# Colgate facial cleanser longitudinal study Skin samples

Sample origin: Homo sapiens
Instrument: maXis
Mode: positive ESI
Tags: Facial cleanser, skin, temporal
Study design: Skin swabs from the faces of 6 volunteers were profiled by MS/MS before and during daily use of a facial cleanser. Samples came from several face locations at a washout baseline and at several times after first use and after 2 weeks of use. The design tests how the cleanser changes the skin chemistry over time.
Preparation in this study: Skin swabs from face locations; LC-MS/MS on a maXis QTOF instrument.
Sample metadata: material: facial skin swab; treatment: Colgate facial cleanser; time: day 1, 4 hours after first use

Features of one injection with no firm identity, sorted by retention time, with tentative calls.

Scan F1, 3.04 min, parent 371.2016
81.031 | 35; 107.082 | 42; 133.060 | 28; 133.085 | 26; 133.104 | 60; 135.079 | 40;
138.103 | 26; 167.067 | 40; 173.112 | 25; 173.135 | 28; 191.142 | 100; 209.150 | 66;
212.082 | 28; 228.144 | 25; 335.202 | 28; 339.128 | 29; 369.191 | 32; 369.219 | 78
Precursor loses C6H10O5 to 209.150.

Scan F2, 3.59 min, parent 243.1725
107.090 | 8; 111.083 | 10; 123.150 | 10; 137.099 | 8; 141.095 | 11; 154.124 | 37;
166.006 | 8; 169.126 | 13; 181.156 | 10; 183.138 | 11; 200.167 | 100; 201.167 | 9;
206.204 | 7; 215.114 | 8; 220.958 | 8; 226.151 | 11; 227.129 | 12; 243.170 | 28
Precursor loses HNCO to 200.167.

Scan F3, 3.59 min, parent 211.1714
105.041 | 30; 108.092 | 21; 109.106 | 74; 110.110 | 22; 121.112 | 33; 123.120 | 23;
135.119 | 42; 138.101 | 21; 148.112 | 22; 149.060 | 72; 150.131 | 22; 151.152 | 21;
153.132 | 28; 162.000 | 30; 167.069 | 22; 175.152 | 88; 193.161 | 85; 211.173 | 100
Precursor loses H2O to 193.161, C2H4O2 to 151.152.

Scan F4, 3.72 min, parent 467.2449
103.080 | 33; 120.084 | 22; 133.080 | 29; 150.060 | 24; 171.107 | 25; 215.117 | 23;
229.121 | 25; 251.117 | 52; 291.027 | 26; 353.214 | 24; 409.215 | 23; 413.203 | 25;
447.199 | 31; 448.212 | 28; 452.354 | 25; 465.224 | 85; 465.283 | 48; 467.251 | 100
No annotation.

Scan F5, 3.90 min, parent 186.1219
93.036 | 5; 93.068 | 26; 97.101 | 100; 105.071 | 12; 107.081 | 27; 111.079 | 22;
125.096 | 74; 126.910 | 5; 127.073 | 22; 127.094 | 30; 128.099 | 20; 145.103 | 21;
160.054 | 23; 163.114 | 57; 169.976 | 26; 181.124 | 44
By mass alone: 107.081 C3H11N2O2+.

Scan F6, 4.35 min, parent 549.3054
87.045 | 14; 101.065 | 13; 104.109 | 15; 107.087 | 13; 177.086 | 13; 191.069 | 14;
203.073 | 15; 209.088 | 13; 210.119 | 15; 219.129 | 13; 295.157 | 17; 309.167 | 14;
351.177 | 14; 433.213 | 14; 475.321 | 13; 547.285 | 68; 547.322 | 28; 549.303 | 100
By mass alone: 87.045 C4H7O2+.

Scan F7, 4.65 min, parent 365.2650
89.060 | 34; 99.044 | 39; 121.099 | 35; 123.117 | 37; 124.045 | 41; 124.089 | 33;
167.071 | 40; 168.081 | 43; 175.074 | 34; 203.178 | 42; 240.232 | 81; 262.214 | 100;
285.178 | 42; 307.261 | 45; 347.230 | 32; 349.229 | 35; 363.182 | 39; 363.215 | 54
By mass alone: 123.117 C9H15+, 89.060 C4H9O2+. Often a marker: 89.060 (polyethylene glycol unit); isomers are possible.

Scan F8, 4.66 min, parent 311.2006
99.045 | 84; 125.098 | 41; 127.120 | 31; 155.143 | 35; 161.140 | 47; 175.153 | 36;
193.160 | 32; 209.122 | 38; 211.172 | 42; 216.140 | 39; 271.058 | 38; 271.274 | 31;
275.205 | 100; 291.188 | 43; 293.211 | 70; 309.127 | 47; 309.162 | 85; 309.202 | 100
By mass alone: 99.045 C5H7O2+.
